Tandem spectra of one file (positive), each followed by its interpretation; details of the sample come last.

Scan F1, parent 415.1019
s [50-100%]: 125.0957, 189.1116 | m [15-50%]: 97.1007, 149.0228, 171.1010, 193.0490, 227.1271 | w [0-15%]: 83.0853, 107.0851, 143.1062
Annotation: Best ion formula, uncertain: C21H19O9+. Retention time: 6.9 min.

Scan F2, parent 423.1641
s [50-100%]: 149.0231 [C8H5O3+], 275.1480 [C13H23O6+] | m [15-50%]: 83.0487 [C5H7O+], 101.0590 [C5H9O2+], 123.0410, 163.0718, 175.0964 [C8H15O4+], 227.1273 [C12H19O4+], 257.1364, 365.1898
Annotation: Best ion formula, uncertain: C21H27O9+. (p = 0.57). Retention time: 7.0 min.

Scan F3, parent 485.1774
s [50-100%]: 233.0416 [C10H10NaO5+], 275.1249 [C14H20NaO4+], 485.1767 [C24H30NaO9+ (precursor)] | m [15-50%]: 253.1429 [C14H21O4+] | w [0-15%]: 183.0618 [C7H12NaO4+], 235.1312 [C14H19O3+], 237.0758 [C12H13O5+], 293.1726
Annotation: Best ion formula, uncertain: C24H30NaO9+. (p = 0.83). Retention time: 7.8 min.

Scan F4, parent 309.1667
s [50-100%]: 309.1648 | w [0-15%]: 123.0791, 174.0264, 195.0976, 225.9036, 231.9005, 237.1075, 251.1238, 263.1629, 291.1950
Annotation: Ion formula C15H26NaO5+; adduct and structure open. This ion alone may not settle the call. Retention time: 8.0 min.

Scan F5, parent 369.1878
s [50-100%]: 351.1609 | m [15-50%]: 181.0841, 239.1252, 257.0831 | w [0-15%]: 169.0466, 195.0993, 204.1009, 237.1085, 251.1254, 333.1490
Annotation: Best ion formula, uncertain: C17H30NaO7+. This ion alone may not settle the call. Retention time: 8.4 min.

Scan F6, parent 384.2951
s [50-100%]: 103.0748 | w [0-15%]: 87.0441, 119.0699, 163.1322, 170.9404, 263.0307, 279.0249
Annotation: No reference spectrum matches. No formula scored well. Low-mass fragments fit 163.1322 C8H19O3+, 119.0699 C5H11O3+, 103.0748 C5H11O2+, 87.0441 C4H7O2+. Retention time: 9.0 min.

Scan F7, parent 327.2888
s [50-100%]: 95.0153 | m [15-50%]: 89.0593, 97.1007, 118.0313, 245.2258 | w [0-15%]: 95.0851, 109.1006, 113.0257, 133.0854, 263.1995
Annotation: Best ion formula, uncertain: C20H39O3+. Retention time: 10.0 min.

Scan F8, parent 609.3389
s [50-100%]: 609.3380 [C34H50NaO8+ (precursor)] | w [0-15%]: 69.0449, 169.0468 [C6H10NaO4+], 353.1197 [C15H22NaO8+], 441.3187, 463.3011 [C25H44NaO6+], 464.3018, 477.3148
Annotation: Best ion formula, uncertain: C34H50NaO8+. (p = 0.85). Retention time: 10.5 min.

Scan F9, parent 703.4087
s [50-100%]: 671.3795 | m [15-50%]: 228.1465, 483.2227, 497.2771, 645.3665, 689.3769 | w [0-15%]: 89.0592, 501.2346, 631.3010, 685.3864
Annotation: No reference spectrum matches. No formula scored well. Low-mass fragments fit 89.0592 C4H9O2+. Retention time: 11.9 min.

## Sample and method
MS platform: LTQ Orbitrap Elite
Run type: blank
Method: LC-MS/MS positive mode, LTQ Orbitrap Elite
Study: IB2020 Ocean-Air transport Non-targted MS/MS pos mode (partial)
Repository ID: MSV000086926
